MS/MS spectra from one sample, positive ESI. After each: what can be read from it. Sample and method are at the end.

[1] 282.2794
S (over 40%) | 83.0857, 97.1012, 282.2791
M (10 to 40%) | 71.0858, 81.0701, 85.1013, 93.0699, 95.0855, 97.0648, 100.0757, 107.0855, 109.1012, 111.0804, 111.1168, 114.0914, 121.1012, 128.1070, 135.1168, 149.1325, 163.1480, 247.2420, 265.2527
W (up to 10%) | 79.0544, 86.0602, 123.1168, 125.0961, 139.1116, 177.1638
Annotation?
Tentatively the lipid FA 18:1 amide (C18H35NO, [M+H]+). tR 645 s.
Fragment ions: 71.0858 C5H11+ | 79.0544 C6H7+ | 81.0701 C6H9+ | 83.0857 C6H11+ | 85.1013 C6H13+ | 86.0602 C4H8NO+ | 93.0699 C7H9+ | 95.0855 C7H11+ | 97.0648 C6H9O+ | 97.1012 C7H13+ | 100.0757 C5H10NO+ | 107.0855 C8H11+ | 109.1012 C8H13+ | 111.0804 C7H11O+ | 111.1168 C8H15+ | 114.0914 C6H12NO+ | 123.1168 C9H15+ | 125.0961 C8H13O+ | 128.1070 C7H14NO+ | 139.1116 C9H15O+ | 149.1325 C11H17+ | 247.2420 C18H31+ (loss of H2O + NH3) | 265.2527 C18H33O+ (loss of NH3) | 282.2791 C18H36NO+ precursor

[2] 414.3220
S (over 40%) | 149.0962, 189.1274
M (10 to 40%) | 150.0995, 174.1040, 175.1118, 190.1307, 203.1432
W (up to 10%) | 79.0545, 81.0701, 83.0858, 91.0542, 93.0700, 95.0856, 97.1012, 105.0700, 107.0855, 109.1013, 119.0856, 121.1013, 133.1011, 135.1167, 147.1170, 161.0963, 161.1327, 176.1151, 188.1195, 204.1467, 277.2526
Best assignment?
Likely formula C23H40O5 ([M+NH4]+, ion C23H44NO5+). tR 645 s.
Fragment ions: 81.0701 C6H9+ | 93.0700 C7H9+ | 95.0856 C7H11+ | 149.0962 C10H13O+ | 174.1040 C12H14O+• | 175.1118 C12H15O+ | 189.1274 C13H17O+ | 203.1432 C14H19O+

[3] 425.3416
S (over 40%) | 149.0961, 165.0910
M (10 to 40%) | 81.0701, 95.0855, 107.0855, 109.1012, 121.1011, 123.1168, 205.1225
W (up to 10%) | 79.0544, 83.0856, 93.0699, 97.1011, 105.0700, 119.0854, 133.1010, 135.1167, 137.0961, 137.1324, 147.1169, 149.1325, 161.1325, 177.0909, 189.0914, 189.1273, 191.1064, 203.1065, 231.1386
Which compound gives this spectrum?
Tentatively alpha-Tocotrienol, CC(C)=CCCC(C)=CCCC(C)=CCCC1(C)CCc2c(C)c(O)c(C)c(C)c2O1 or a related isomer (C29H44O2, [M+H]+). Likely class: Prenol lipids. tR 645 s.
Fragment ions: 79.0544 C6H7+ | 81.0701 C6H9+ | 83.0856 C6H11+ | 93.0699 C7H9+ | 95.0855 C7H11+ | 97.1011 C7H13+ | 105.0700 C8H9+ | 107.0855 C8H11+ | 109.1012 C8H13+ | 119.0854 C9H11+ | 123.1168 C9H15+ | 133.1010 C10H13+ | 137.0961 C9H13O+ | 137.1324 C10H17+ | 147.1169 C11H15+ | 149.0961 C10H13O+ | 149.1325 C11H17+ | 161.1325 C12H17+ | 165.0910 C10H13O2+ | 177.0909 C11H13O2+ | 189.0914 C12H13O2+ | 189.1273 C13H17O+ | 191.1064 C12H15O2+ | 203.1065 C13H15O2+ | 205.1225 C13H17O2+ | 231.1386 C15H19O2+
Candidates for C29H44O2 [M+H]+, with the chance of each: alpha-Tocotrienol, CC(C)=CCCC(C)=CCCC(C)=CCCC1(C)CCc2c(C)c(O)c(C)c(C)c2O1, p=0.38 | C=CC(=C(C)CCC=C(C)CCCC(C)C)C1(C)CCc2c(C)c(O)c(C)c(C)c2O1, p=0.03 | something else, p=0.59

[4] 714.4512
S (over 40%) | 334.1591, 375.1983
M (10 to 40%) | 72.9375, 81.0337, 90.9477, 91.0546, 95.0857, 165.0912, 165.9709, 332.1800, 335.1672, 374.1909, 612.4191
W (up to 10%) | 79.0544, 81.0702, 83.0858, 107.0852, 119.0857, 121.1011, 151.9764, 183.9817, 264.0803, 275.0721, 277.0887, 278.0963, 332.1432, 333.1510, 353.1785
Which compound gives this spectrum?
Small ions: 165.0912 C10H13O2+, 119.0857 C9H11+, 107.0852 C8H11+, 95.0857 C7H11+, 91.0546 C7H7+, 83.0858 C6H11+, 81.0702 C6H9+, 81.0337 C5H5O+, 79.0544 C6H7+. No formula scored well. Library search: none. tR 648 s.

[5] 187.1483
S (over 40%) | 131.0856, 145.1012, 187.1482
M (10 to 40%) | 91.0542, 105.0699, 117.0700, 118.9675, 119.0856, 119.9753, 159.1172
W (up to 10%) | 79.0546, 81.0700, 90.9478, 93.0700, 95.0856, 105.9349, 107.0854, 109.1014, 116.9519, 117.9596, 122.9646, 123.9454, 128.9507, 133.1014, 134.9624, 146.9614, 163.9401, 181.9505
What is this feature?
Best ion formula, uncertain: C14H19+. tR 651 s.
Fragment ions: 79.0546 C6H7+ | 81.0700 C6H9+ | 91.0542 C7H7+ (loss of C7H12) | 93.0700 C7H9+ (loss of C7H10) | 95.0856 C7H11+ (loss of C7H8) | 105.0699 C8H9+ (loss of C6H10) | 107.0854 C8H11+ (loss of C6H8) | 109.1014 C8H13+ (loss of C6H6) | 117.0700 C9H9+ (loss of C5H10) | 119.0856 C9H11+ (loss of C5H8) | 131.0856 C10H11+ (loss of C4H8) | 133.1014 C10H13+ (loss of C4H6) | 145.1012 C11H13+ (loss of C3H6) | 159.1172 C12H15+ (loss of C2H4) | 187.1482 C14H19+ precursor

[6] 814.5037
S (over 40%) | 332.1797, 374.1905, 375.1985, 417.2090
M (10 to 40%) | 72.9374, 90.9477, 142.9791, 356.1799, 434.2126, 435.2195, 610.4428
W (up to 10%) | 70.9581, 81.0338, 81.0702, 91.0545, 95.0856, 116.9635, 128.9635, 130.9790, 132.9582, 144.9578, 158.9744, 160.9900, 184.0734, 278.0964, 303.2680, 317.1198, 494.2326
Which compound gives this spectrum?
Small ions: 91.0545 C7H7+, 81.0702 C6H9+, 81.0338 C5H5O+. No formula scored well. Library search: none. tR 656 s.

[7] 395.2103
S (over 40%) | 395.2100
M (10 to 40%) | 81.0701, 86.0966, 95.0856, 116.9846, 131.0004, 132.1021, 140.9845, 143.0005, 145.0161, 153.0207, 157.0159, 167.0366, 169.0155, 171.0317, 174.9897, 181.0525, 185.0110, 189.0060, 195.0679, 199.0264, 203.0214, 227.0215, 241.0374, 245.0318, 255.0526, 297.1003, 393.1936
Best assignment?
Reads as metal adduct ion. tR 660 s.

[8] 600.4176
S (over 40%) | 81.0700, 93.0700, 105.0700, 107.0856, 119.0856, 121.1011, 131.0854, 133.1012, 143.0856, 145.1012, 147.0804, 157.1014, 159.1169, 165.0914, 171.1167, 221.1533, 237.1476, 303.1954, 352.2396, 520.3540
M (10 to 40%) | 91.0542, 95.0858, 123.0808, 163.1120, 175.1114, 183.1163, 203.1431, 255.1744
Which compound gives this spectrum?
Small ions: 171.1167 C13H15+, 165.0914 C10H13O2+, 163.1120 C11H15O+, 159.1169 C12H15+, 157.1014 C12H13+, 145.1012 C11H13+, 143.0856 C11H11+, 133.1012 C10H13+, 131.0854 C10H11+, 123.0808 C8H11O+, 119.0856 C9H11+, 107.0856 C8H11+, 105.0700 C8H9+, 95.0858 C7H11+, 93.0700 C7H9+, 91.0542 C7H7+, 81.0700 C6H9+. Ranked ion formulas (unconfirmed): C36H59NO4P+ (score 0.19, explains 96%). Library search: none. tR 663 s.

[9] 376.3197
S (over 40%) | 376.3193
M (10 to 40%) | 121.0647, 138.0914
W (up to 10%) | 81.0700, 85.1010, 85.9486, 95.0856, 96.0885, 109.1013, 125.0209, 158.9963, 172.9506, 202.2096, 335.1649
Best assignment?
Likely N-[2-(4-hydroxyphenyl)ethyl]hexadecanamide, CCCCCCCCCCCCCCCC(=O)NCCc1ccc(O)cc1 or a close isomer (C24H41NO2, [M+H]+). Likely class: Phenols. tR 668 s.
Fragment ions: 81.0700 C6H9+ | 85.1010 C6H13+ | 95.0856 C7H11+ | 109.1013 C8H13+ | 121.0647 C8H9O+ | 138.0914 C8H12NO+ | 376.3193 C24H42NO2+ precursor
Candidates for C24H41NO2 [M+H]+, with the chance of each: N-[2-(4-hydroxyphenyl)ethyl]hexadecanamide, CCCCCCCCCCCCCCCC(=O)NCCc1ccc(O)cc1, p=0.23 | something else, p=0.77

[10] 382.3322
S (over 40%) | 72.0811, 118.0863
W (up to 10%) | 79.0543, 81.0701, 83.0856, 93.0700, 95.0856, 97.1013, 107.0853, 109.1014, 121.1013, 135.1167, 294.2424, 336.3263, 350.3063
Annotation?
Likely the lipid FA 18:1 amide of valine (C23H43NO3, [M+H]+). tR 670 s.
Fragment ions: 72.0811 C4H10N+ | 118.0863 C5H12NO2+

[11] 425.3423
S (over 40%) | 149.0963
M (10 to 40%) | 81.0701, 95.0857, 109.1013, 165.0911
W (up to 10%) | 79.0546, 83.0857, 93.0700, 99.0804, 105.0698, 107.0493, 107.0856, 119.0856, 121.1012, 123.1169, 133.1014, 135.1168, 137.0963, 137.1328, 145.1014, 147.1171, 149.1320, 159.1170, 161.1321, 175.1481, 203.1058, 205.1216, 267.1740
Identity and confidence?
Tentatively alpha-Tocotrienol, CC(C)=CCCC(C)=CCCC(C)=CCCC1(C)CCc2c(C)c(O)c(C)c(C)c2O1 or a related isomer (C29H44O2, [M+H]+). Likely class: Prenol lipids. tR 672 s.
Fragment ions: 81.0701 C6H9+ | 93.0700 C7H9+ | 95.0857 C7H11+ | 105.0698 C8H9+ | 107.0856 C8H11+ | 109.1013 C8H13+ | 123.1169 C9H15+ | 133.1014 C10H13+ | 149.0963 C10H13O+ | 165.0911 C10H13O2+
Candidates, with the chance of each: alpha-Tocotrienol, CC(C)=CCCC(C)=CCCC(C)=CCCC1(C)CCc2c(C)c(O)c(C)c(C)c2O1 as [M+H]+, p=0.25 | CC(C)=CCCC(C)=CCCC(C)=CCCC(C)(O)CCc1c(C)c(O)c(C)c(C)c1O as [M+H-H2O]+, p=0.08 | CC(C)=CCCC(C)=CCCC(C)=CCCC(C)(O)CCc1c(C)c(C)c(O)c(O)c1C as [M+H-H2O]+, p=0.07 | CC(C)=CCCC(C)=CCCC(C)=CCCC(C)(O)CCc1c(C)c(C)c(C)c(O)c1O as [M+H-H2O]+, p=0.05 | C=CC(=C(C)CCC=C(C)CCCC(C)C)C1(C)CCc2c(C)c(O)c(C)c(C)c2O1 as [M+H]+, p=0.05 | something else, p=0.50

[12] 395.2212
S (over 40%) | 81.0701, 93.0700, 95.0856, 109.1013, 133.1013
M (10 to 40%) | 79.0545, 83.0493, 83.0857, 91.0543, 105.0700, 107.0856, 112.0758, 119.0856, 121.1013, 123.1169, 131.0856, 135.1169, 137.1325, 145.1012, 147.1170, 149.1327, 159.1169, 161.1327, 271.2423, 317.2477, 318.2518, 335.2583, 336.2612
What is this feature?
Small ions: 161.1327 C12H17+, 159.1169 C12H15+, 149.1327 C11H17+, 147.1170 C11H15+, 145.1012 C11H13+, 137.1325 C10H17+, 133.1013 C10H13+, 131.0856 C10H11+, 123.1169 C9H15+, 119.0856 C9H11+, 112.0758 C6H10NO+, 109.1013 C8H13+, 107.0856 C8H11+, 105.0700 C8H9+, 95.0856 C7H11+, 93.0700 C7H9+, 91.0543 C7H7+, 83.0857 C6H11+, 83.0493 C5H7O+, 81.0701 C6H9+, 79.0545 C6H7+. Ranked ion formulas (unconfirmed): C17H35N2O6S+ (score 0.12, explains 91%); C20H32ClN4O2+ (score 0.09, explains 91%). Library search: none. tR 674 s.

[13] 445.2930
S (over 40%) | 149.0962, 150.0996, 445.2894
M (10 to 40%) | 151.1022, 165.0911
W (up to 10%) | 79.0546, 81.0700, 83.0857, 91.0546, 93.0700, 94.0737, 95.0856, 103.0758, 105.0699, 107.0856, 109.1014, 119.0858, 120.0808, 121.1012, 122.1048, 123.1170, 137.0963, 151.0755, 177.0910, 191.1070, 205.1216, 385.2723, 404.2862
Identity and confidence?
Best ion formula, uncertain: C25H42NaO5+. Another ion of the same compound would help confirm this. tR 674 s.
Fragment ions: 93.0700 C7H9+ | 149.0962 C10H13O+ | 151.0755 C9H11O2+ | 165.0911 C10H13O2+ | 445.2894 C25H42NaO5+ precursor

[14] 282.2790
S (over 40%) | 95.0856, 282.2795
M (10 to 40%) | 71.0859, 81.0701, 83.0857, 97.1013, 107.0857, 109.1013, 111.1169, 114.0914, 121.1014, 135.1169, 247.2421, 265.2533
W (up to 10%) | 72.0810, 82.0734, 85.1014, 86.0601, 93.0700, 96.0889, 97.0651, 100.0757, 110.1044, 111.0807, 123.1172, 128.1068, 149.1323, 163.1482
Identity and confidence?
Tentatively the lipid FA 18:1 amide (C18H35NO, [M+H]+). tR 674 s.
Fragment ions: 71.0859 C5H11+ | 72.0810 C4H10N+ | 81.0701 C6H9+ | 83.0857 C6H11+ | 85.1014 C6H13+ | 86.0601 C4H8NO+ | 93.0700 C7H9+ | 95.0856 C7H11+ | 97.0651 C6H9O+ | 97.1013 C7H13+ | 100.0757 C5H10NO+ | 107.0857 C8H11+ | 109.1013 C8H13+ | 111.0807 C7H11O+ | 111.1169 C8H15+ | 114.0914 C6H12NO+ | 123.1172 C9H15+ | 128.1068 C7H14NO+ | 149.1323 C11H17+ | 247.2421 C18H31+ (loss of H2O + NH3) | 265.2533 C18H33O+ (loss of NH3) | 282.2795 C18H36NO+ precursor

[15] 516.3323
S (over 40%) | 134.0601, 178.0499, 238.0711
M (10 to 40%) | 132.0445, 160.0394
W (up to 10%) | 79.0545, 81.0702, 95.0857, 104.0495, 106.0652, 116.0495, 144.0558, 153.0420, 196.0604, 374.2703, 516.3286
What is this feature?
Best ion formula, uncertain: C31H48O4P+. The selected precursor is its M+1 isotope peak. tR 677 s.

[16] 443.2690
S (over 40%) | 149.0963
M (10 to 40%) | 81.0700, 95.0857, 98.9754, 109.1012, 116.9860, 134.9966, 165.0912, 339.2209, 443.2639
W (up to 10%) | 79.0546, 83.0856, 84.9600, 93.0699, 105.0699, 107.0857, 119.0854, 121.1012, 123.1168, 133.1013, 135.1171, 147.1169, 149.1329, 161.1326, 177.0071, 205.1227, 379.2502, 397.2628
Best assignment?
Small ions: 165.0912 C10H13O2+, 149.0963 C10H13O+, 119.0854 C9H11+, 109.1012 C8H13+, 107.0857 C8H11+, 95.0857 C7H11+, 93.0699 C7H9+, 81.0700 C6H9+. Ranked ion formulas (unconfirmed): C20H45O6P2+ (score 0.41, explains 93%). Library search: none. tR 680 s.

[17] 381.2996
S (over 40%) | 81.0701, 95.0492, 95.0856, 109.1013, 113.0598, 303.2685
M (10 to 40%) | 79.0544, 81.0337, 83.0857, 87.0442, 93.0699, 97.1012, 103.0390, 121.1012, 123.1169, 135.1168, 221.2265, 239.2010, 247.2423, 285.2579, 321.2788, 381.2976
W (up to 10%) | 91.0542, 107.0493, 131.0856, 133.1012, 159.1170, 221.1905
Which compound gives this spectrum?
Best ion formula, uncertain: C23H41O4+. A better scan would help confirm this. tR 682 s.
Fragment ions: 79.0544 C6H7+ | 81.0337 C5H5O+ | 81.0701 C6H9+ | 83.0857 C6H11+ | 87.0442 C4H7O2+ | 91.0542 C7H7+ | 93.0699 C7H9+ | 95.0492 C6H7O+ | 95.0856 C7H11+ | 97.1012 C7H13+ | 103.0390 C4H7O3+ | 107.0493 C7H7O+ | 109.1013 C8H13+ | 113.0598 C6H9O2+ | 123.1169 C9H15+ | 131.0856 C10H11+ | 133.1012 C10H13+ | 159.1170 C12H15+ | 221.1905 C15H25O+ | 221.2265 C16H29+ | 239.2010 C15H27O2+ | 247.2423 C18H31+ | 285.2579 C21H33+ (loss of C2H8O4) | 303.2685 C21H35O+ (loss of C2H6O3) | 321.2788 C21H37O2+ (loss of C2H4O2) | 381.2976 C23H41O4+ precursor

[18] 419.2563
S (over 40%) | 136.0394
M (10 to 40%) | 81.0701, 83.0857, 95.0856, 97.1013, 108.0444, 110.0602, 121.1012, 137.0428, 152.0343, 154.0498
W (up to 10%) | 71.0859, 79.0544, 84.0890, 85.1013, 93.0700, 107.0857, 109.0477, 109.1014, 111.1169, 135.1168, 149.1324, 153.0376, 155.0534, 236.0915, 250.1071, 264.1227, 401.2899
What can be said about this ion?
Small ions: 154.0498 C7H8NO3+, 111.1169 C8H15+, 110.0602 C6H8NO+, 109.1014 C8H13+, 108.0444 C6H6NO+, 107.0857 C8H11+, 97.1013 C7H13+, 95.0856 C7H11+, 93.0700 C7H9+, 83.0857 C6H11+, 81.0701 C6H9+, 79.0544 C6H7+, 71.0859 C5H11+. No formula scored well. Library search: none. tR 685 s.

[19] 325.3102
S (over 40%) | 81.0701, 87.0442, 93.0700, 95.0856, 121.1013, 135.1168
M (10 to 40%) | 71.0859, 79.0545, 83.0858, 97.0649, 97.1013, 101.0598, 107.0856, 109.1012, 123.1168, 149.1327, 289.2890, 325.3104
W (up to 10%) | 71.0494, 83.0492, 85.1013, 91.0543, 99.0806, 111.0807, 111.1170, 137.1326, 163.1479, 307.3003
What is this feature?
Tentatively the lipid FA 21:1 (C21H40O2, [M+H]+). tR 690 s.
Fragment ions: 71.0494 C4H7O+ | 71.0859 C5H11+ | 79.0545 C6H7+ | 81.0701 C6H9+ | 83.0492 C5H7O+ | 83.0858 C6H11+ | 85.1013 C6H13+ | 87.0442 C4H7O2+ | 91.0543 C7H7+ | 93.0700 C7H9+ | 95.0856 C7H11+ | 97.0649 C6H9O+ | 97.1013 C7H13+ | 101.0598 C5H9O2+ | 107.0856 C8H11+ | 109.1012 C8H13+ | 111.0807 C7H11O+ | 111.1170 C8H15+ | 123.1168 C9H15+ | 137.1326 C10H17+ | 149.1327 C11H17+ | 163.1479 C12H19+ | 289.2890 C21H37+ (loss of 2 H2O) | 307.3003 C21H39O+ (loss of H2O) | 325.3104 C21H41O2+ precursor

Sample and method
Organisms in the study include: Homo sapiens, Solanum lycopersicum
Acquired on: Q Exactive
Extract: 70/30 methanol/water, SPE
Method: C18-polar chromatography, positive mode, Q Exactive
Group: mixture percent fecal 1_fecal 2_tomato_serum: 50_50_0_0
Material: mixture of extracts
Dataset: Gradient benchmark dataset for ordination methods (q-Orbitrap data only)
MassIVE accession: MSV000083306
